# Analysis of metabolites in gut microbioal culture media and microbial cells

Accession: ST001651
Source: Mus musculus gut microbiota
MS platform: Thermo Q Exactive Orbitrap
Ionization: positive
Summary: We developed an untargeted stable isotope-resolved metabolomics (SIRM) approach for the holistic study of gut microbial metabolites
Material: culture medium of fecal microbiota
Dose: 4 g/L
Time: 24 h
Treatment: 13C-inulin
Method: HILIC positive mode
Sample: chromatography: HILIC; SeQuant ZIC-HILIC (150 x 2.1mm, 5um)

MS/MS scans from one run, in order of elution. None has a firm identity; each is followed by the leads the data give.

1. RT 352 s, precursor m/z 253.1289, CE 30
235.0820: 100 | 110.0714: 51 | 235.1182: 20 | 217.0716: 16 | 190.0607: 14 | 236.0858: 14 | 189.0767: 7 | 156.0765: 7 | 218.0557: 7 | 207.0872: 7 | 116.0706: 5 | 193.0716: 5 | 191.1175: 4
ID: The ion is C11H17N4O3+. A better scan would help confirm this.

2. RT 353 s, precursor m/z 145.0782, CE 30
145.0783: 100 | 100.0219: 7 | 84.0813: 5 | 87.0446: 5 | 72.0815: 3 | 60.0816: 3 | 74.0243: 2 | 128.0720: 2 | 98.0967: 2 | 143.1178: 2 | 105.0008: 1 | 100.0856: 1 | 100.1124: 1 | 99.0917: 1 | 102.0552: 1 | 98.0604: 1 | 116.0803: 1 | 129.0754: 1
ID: Small ions: 99.0917 C5H11N2+, 98.0967 C6H12N+, 84.0813 C5H10N+, 72.0815 C4H10N+. Commonly read as 84.0813 (lysine or pipecolate immonium), though other structures fit.

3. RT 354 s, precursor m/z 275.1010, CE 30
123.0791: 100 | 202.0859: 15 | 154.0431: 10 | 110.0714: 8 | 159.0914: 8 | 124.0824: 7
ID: Small ions: 159.0914 C10H11N2+, 110.0714 C5H8N3+. The spectrum may be mixed.

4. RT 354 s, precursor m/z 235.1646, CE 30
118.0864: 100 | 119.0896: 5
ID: Best ion formula, uncertain: C10H23N2O4+. Class: Carboxylic acids and derivatives.
Assigned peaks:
  118.0864 = C5H12NO2+ loss of C5H11NO2

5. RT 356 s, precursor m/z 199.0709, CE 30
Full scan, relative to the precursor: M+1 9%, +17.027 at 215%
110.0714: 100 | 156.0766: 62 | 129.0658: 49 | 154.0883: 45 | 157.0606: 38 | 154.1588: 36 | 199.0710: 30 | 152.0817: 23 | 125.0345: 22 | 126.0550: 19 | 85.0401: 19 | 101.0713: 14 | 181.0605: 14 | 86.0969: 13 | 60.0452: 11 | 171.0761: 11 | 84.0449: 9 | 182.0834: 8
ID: The ion is C8H11N2O4+.

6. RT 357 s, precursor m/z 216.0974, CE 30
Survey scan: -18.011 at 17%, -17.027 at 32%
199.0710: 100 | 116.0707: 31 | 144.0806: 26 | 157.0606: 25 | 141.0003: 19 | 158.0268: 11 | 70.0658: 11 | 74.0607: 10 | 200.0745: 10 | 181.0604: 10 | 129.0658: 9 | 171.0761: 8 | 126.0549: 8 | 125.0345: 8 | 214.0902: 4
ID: Ion C8H14N3O4+, likely [M+H]+ of C8H13N3O4; structure open.
Assigned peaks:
  70.0658 = C4H8N+ loss of C4H6N2O4
  74.0607 = C3H8NO+ loss of C5H6N2O3
  116.0707 = C5H10NO2+ loss of C3H4N2O2
  125.0345 = C5H5N2O2+ loss of C3H9NO2
  126.0549 = C6H8NO2+ loss of C2H6N2O2
  129.0658 = C5H9N2O2+ loss of C3H5NO2
  157.0606 = C6H9N2O3+ loss of C2H5NO
  171.0761 = C7H11N2O3+ loss of CH3NO
  181.0604 = C8H9N2O3+ loss of H2O + NH3
  199.0710 = C8H11N2O4+ loss of NH3

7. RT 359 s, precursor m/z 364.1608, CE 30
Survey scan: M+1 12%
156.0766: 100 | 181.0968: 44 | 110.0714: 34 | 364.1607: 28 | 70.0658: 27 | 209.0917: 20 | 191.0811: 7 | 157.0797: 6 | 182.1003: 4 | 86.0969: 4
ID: Ion C16H22N5O5+, likely [M+H]+ of C16H21N5O5; structure open. Class: Polypeptides.
Chance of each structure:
  O=C1CCC(C(=O)N2CCCC2C(=O)NC(Cc2cnc[nH]2)C(=O)O)N1 as [M+H]+ (in silico), p=0.17
  NC(CCC(=O)O)C(=O)N1CCCC1C(=O)NC(Cc1cnc[nH]1)C(=O)O as [M+H-H2O]+, p=0.08
  O=C1CCC(C(=O)NC(CC2C=NC=N2)C(=O)N2CCCC2C(=O)O)N1 as [M+H]+, p=0.03
  something else, p=0.72
Assigned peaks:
  70.0658 = C4H8N+
  86.0969 = C5H12N+
  110.0714 = C5H8N3+
  156.0766 = C6H10N3O2+
  181.0968 = C9H13N2O2+ loss of C7H9N3O3
  191.0811 = C10H11N2O2+ loss of C6H11N3O3
  209.0917 = C10H13N2O3+ loss of C6H9N3O2
  364.1607 = C16H22N5O5+ (precursor)

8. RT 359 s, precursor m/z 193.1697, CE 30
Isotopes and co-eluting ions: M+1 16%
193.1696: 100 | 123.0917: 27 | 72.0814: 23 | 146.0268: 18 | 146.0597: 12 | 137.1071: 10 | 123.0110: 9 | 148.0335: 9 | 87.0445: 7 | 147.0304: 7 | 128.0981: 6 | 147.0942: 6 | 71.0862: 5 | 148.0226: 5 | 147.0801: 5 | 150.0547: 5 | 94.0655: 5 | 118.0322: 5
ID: The ion is C12H21N2+.

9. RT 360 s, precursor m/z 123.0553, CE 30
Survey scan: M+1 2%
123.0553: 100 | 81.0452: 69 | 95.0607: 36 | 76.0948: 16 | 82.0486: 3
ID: Ion C6H7N2O+, likely [M+H]+ of C6H6N2O; structure open.
Chance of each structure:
  2-Acetylpyrazine, CC(=O)c1cnccn1 as [M+H]+, p=0.30
  imidazole propionate, O=C(O)CCc1c[nH]cn1 as [M+H-H2O]+, p=0.07
  something else, p=0.63
Assigned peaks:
  81.0452 = C4H5N2+ loss of C2H2O
  95.0607 = C5H7N2+ loss of CO
  123.0553 = C6H7N2O+ (precursor)

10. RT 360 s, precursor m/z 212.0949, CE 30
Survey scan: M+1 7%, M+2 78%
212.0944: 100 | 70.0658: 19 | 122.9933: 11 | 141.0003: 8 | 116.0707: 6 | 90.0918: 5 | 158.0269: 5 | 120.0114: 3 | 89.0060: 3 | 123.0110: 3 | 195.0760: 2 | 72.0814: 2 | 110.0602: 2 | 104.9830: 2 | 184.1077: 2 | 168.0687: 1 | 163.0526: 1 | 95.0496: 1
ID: Best ion formula, uncertain: C7H18NO4S+. This spectrum alone may not be enough to confirm it.
Chance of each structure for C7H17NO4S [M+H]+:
  C[N+](C)(CCO)CCCS(=O)(=O)[O-], p=0.29
  something else, p=0.71
Assigned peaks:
  70.0658 = C4H8N+ loss of C3H10O4S
  72.0814 = C4H10N+ loss of C3H8O4S
  89.0060 = C3H5OS+ loss of C4H13NO3
  90.0918 = C4H12NO+ loss of C3H6O3S
  95.0496 = C6H7O+ loss of CH11NO3S
  110.0602 = C6H8NO+ loss of CH10O3S
  116.0707 = C5H10NO2+ loss of C2H8O2S
  123.0110 = C3H7O3S+ loss of C4H11NO
  168.0687 = C5H14NO3S+ loss of C2H4O
  212.0944 = C7H18NO4S+ (precursor)

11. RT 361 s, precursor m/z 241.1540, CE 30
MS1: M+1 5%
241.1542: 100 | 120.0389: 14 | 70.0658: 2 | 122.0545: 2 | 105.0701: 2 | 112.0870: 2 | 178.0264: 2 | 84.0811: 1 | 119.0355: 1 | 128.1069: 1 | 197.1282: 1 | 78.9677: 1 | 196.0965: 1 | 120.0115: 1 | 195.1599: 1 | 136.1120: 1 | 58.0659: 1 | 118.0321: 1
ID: Best ion formula, uncertain: C12H21N2O3+. A better scan would help confirm this.

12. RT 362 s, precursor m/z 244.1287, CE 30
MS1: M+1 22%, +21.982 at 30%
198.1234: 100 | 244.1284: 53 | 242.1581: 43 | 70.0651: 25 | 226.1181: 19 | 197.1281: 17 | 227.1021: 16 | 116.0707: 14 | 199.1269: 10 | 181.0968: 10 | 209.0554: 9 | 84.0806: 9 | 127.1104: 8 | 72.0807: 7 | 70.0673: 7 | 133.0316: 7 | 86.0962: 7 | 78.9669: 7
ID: Ion C10H18N3O4+, likely [M+H]+ of C10H17N3O4; structure open. Class: Carboxylic acids and derivatives.
Assigned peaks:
  70.0651 = C4H8N+ loss of C6H10N2O4
  72.0807 = C4H10N+ loss of C6H8N2O4
  84.0806 = C5H10N+ loss of C5H8N2O4
  86.0962 = C5H12N+ loss of C5H6N2O4
  116.0707 = C5H10NO2+ loss of C5H8N2O2
  181.0968 = C9H13N2O2+ loss of CH5NO2
  198.1234 = C9H16N3O2+ loss of CH2O2
  226.1181 = C10H16N3O3+ loss of H2O
  227.1021 = C10H15N2O4+ loss of NH3
  244.1284 = C10H18N3O4+ (precursor)

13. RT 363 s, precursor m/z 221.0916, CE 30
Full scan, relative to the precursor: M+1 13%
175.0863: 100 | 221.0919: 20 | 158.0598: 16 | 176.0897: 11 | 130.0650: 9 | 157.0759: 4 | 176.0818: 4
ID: [M+H]+ of C11H12N2O3; best candidate, uncertain: Oxindolylalanine, NC(CC1C(=O)Nc2ccccc21)C(=O)O. Class: Indoles and derivatives.
Chance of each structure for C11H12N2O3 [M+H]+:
  Oxindolylalanine, NC(CC1C(=O)Nc2ccccc21)C(=O)O, p=0.63
  O=C(O)C1CC2c3ccccc3NOC2N1, p=0.04
  2-(3-amino-2-oxo-3,4-dihydro-1H-quinolin-4-yl)acetic acid, NC1C(=O)Nc2ccccc2C1CC(=O)O, p=0.04
  O=C(O)C1CC2(O)c3ccccc3NC2N1, p=0.03
  something else, p=0.26
Assigned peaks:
  130.0650 = C9H8N+ loss of C2H5NO3
  157.0759 = C10H9N2+ loss of CH2O2 + H2O
  158.0598 = C10H8NO+ loss of CH5NO2
  175.0863 = C10H11N2O+ loss of CH2O2
  221.0919 = C11H13N2O3+ (precursor)

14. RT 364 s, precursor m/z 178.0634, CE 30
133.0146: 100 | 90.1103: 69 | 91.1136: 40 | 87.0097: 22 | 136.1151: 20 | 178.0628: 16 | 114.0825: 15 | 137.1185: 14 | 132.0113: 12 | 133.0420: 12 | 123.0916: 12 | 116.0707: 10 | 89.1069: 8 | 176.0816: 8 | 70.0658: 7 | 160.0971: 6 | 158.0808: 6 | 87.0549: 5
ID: Neutral losses: CH3NO to 133.0420. Small ions: 116.0707 C5H10NO2+, 87.0549 C3H7N2O+, 70.0658 C4H8N+.

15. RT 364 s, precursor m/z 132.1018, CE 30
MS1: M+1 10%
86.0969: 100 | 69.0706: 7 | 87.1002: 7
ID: [M+H]+ of C6H13NO2; probably Isoleucine, CCC(C)C(N)C(=O)O or a near isomer. Class: Carboxylic acids and derivatives.
Chance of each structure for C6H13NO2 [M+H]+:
  Isoleucine, CCC(C)C(N)C(=O)O, p=0.71
  something else, p=0.29
Assigned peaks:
  69.0706 = C5H9+ loss of CH5NO2
  86.0969 = C5H12N+ loss of CH2O2
